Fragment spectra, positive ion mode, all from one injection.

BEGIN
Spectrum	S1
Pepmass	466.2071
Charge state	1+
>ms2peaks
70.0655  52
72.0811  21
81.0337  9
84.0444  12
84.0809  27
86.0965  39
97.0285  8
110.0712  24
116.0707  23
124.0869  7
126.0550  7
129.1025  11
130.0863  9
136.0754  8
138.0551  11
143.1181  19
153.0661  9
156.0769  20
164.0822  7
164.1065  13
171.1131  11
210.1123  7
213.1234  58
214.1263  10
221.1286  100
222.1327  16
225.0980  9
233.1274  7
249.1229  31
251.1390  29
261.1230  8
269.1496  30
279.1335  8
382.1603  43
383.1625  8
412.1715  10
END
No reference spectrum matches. Formula: undetermined. Fragments with one fitting formula: 153.0661 C7H9N2O2+, 143.1181 C7H15N2O+, 138.0551 C7H8NO2+, 129.1025 C6H13N2O+, 124.0869 C6H10N3+, 116.0707 C5H10NO2+, 110.0712 C5H8N3+, 86.0965 C5H12N+, 84.0809 C5H10N+, 84.0444 C4H6NO+, 81.0337 C5H5O+, 72.0811 C4H10N+, 70.0655 C4H8N+. Retention 0.5 min.

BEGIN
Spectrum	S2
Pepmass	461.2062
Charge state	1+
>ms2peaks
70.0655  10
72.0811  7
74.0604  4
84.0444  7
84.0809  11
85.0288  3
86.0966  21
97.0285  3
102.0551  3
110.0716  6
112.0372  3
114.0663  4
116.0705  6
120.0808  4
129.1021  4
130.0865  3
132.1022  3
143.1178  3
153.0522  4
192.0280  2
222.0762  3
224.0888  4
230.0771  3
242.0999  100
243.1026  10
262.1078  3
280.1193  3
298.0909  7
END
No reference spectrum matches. Formula: undetermined. Fragments with one fitting formula: 116.0705 C5H10NO2+, 86.0966 C5H12N+, 84.0809 C5H10N+, 84.0444 C4H6NO+, 72.0811 C4H10N+, 70.0655 C4H8N+. Retention 0.6 min.

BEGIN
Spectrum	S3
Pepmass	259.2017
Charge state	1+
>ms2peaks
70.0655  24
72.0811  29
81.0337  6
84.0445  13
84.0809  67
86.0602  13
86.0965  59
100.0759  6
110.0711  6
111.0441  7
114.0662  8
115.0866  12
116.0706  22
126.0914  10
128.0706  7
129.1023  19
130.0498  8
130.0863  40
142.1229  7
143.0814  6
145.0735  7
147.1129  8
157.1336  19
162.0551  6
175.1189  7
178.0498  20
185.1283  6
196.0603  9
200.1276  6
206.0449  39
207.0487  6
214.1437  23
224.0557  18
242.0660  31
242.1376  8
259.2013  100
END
Best ion formula, uncertain: C13H27N2O3+. The call may need more than this one scan. Confidence 0.55. Retention 0.5 min.
Peak formulas, by exact mass: 259.2013: C13H27N2O3+ precursor; 214.1437: C11H20NO3+ (C2H7N lost); 200.1276: C10H18NO3+ (C3H9N lost); 185.1283: C9H17N2O2+ (C4H10O lost); 157.1336: C8H17N2O+; 147.1129: C6H15N2O2+; 143.0814: C6H11N2O2+; 142.1229: C8H16NO+; 130.0863: C6H12NO2+; 130.0498: C5H8NO3+; 129.1023: C6H13N2O+; 128.0706: C6H10NO2+; 126.0914: C7H12NO+; 116.0706: C5H10NO2+; 115.0866: C5H11N2O+; 111.0441: C6H7O2+; 100.0759: C5H10NO+; 86.0965: C5H12N+; 86.0602: C4H8NO+; 84.0809: C5H10N+; 84.0445: C4H6NO+; 81.0337: C5H5O+; 72.0811: C4H10N+; 70.0655: C4H8N+

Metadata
Organism or sample type: Mus musculus
Acquired on: Q Exactive
Study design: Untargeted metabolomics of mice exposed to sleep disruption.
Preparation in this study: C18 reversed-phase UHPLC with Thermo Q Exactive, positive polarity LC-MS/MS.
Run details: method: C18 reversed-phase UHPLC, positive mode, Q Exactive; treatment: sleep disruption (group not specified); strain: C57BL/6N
Dataset: ONR MouseStudy
Tags: Sleep disruption
